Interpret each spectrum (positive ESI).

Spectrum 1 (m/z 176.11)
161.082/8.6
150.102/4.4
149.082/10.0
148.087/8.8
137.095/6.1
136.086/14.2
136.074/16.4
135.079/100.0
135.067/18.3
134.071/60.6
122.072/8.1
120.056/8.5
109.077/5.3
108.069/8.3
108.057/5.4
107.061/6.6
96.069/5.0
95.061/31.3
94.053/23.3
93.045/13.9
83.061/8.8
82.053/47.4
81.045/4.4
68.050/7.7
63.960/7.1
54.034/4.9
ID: No annotation. Observed at 10.1 min.

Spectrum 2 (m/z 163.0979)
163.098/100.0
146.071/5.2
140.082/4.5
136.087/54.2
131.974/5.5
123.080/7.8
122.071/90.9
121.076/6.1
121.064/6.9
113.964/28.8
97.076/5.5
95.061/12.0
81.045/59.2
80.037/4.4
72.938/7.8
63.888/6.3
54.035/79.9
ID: Low-mass fragments fit 146.071 C8H8N3+, 136.087 C7H10N3+, 122.071 C6H8N3+, 121.076 C7H9N2+, 95.061 C5H7N2+, 81.045 C4H5N2+. Observed at 10.1 min.

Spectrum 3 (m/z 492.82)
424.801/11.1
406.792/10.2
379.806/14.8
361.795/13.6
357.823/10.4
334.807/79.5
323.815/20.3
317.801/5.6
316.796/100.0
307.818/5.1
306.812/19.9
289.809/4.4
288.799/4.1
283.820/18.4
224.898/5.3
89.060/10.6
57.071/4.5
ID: Reads as inorganic or metal-containing ion. Confidence 0.80. Observed at 10.1 min.

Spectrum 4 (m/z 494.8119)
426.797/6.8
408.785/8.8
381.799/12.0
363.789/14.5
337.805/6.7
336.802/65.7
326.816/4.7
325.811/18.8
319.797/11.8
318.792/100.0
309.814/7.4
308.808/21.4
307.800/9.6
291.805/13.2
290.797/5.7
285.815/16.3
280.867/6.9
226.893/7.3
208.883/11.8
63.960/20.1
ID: Reads as inorganic or metal-containing ion. Confidence 0.80. Observed at 10.2 min.

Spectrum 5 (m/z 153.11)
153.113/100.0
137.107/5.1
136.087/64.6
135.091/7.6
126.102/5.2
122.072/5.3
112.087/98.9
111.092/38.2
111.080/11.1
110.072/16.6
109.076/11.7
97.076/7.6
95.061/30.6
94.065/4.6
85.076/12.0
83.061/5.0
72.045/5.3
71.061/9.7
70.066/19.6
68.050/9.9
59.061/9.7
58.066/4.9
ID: Low-mass fragments fit 85.076 C4H9N2+, 71.061 C3H7N2+, 70.066 C4H8N+, 59.061 C2H7N2+. Observed at 10.1 min.

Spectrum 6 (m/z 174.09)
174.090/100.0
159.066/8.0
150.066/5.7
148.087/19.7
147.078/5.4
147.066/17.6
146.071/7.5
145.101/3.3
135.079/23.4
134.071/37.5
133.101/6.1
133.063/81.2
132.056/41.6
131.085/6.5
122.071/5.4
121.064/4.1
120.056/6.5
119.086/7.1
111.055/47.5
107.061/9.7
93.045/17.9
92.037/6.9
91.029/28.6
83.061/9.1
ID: Low-mass fragments fit 134.071 C7H8N3+, 132.056 C7H6N3+, 131.085 C10H11+, 120.056 C6H6N3+, 119.086 C9H11+, 107.061 C6H7N2+. Observed at 10.1 min.

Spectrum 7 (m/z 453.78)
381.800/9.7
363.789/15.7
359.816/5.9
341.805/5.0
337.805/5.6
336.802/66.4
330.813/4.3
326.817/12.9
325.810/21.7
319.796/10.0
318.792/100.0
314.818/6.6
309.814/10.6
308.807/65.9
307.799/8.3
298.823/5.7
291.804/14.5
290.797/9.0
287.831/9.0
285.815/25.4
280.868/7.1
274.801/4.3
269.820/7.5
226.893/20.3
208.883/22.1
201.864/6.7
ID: Reads as inorganic or metal-containing ion. Confidence 0.80. Observed at 10.2 min.

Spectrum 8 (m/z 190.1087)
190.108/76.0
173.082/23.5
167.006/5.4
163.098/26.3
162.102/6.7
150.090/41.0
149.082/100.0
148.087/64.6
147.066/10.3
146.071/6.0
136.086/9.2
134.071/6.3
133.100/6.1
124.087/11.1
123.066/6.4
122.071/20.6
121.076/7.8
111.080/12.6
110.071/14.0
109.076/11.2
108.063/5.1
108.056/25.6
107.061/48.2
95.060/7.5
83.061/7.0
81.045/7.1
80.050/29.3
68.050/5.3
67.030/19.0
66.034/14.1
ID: Low-mass fragments fit 148.087 C8H10N3+, 147.066 C6H11O4+, 122.071 C6H8N3+, 121.076 C7H9N2+, 110.071 C5H8N3+, 109.076 C6H9N2+, 108.056 C5H6N3+, 107.061 C6H7N2+, 95.060 C5H7N2+, 83.061 C4H7N2+, 81.045 C4H5N2+, 68.050 C4H6N+, 67.030 C3H3N2+. Observed at 10.1 min.

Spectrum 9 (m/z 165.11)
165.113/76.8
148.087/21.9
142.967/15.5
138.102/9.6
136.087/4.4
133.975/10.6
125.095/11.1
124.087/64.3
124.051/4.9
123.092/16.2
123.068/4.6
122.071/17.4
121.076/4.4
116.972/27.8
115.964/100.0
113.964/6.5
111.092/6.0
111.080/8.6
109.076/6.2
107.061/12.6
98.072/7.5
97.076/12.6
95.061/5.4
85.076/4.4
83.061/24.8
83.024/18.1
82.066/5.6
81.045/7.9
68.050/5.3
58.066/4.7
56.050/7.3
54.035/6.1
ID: Low-mass fragments fit 111.092 C6H11N2+, 98.072 C4H8N3+, 97.076 C5H9N2+, 83.061 C4H7N2+, 82.066 C5H8N+, 68.050 C4H6N+, 56.050 C3H6N+, 54.035 C3H4N+. Observed at 10.1 min.

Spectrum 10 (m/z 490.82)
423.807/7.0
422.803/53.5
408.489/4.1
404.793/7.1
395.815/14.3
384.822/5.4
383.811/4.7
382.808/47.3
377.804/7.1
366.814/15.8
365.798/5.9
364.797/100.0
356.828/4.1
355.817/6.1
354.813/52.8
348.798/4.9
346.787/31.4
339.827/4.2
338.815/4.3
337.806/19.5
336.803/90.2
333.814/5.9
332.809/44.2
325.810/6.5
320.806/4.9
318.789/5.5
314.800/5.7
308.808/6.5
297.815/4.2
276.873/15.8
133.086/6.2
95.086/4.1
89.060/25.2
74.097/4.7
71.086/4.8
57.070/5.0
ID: Reads as inorganic or metal-containing ion. Confidence 0.80. Observed at 10.1 min.

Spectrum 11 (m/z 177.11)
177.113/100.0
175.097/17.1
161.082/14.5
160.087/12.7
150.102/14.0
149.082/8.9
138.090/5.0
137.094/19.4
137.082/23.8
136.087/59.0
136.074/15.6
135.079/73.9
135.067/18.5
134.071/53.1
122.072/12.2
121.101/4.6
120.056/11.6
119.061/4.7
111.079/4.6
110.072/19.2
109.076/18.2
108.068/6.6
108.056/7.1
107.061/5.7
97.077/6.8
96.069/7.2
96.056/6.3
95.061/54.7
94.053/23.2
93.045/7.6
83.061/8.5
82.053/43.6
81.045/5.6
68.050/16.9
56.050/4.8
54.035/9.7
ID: Low-mass fragments fit 110.072 C5H8N3+, 109.076 C6H9N2+, 97.077 C5H9N2+, 96.056 C4H6N3+, 95.061 C5H7N2+, 83.061 C4H7N2+, 81.045 C4H5N2+, 68.050 C4H6N+, 56.050 C3H6N+, 54.035 C3H4N+. Observed at 10.1 min.

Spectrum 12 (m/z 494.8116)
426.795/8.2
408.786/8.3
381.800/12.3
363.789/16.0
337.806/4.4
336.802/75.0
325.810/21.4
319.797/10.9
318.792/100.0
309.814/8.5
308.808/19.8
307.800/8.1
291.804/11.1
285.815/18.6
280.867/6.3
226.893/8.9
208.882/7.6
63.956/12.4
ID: Reads as inorganic or metal-containing ion. Confidence 0.80. Observed at 10.1 min.

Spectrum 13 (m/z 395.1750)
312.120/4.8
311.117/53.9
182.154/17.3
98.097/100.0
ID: Low-mass fragments fit 98.097 C6H12N+. Observed at 10.2 min.

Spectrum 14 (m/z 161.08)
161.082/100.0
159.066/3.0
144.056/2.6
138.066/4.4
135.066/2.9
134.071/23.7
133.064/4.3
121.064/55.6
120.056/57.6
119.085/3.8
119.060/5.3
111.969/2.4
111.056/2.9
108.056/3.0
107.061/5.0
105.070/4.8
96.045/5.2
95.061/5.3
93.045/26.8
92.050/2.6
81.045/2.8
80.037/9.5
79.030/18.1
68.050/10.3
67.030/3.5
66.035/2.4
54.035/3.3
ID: Low-mass fragments fit 159.066 C7H11O4+, 108.056 C5H6N3+, 107.061 C6H7N2+, 96.045 C5H6NO+, 95.061 C5H7N2+, 93.045 C5H5N2+, 79.030 C4H3N2+, 68.050 C4H6N+, 67.030 C3H3N2+. Observed at 10.1 min.

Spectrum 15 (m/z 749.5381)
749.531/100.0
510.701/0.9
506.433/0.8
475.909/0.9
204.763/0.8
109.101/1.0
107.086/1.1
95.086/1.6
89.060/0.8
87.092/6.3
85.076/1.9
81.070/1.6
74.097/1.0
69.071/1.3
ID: Low-mass fragments fit 109.101 C8H13+, 107.086 C8H11+, 95.086 C7H11+, 89.060 C4H9O2+, 87.092 C4H11N2+, 85.076 C4H9N2+, 81.070 C6H9+, 74.097 C4H12N+, 69.071 C5H9+. Observed at 10.2 min.

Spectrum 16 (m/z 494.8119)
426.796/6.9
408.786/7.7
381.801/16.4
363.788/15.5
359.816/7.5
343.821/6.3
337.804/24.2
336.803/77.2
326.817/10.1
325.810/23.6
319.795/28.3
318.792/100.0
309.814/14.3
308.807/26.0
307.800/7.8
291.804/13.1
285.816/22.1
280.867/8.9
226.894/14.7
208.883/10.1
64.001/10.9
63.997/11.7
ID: Reads as inorganic or metal-containing ion. Confidence 0.80. Observed at 10.1 min.

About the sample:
Source: Euphorbiaceae
Mass spectrometer: Q-Exactive Plus
Preparation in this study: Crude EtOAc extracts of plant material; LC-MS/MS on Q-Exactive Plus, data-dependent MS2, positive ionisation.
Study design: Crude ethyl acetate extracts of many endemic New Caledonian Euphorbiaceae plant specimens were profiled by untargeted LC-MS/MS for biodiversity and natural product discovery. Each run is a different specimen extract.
Setting: New Caledonia
Method: Q-Exactive Plus, ddMS2, positive mode
Extract: ethyl acetate
Material: plant crude extract
Study: New Caledonian Euphorbiaceae part2
MassIVE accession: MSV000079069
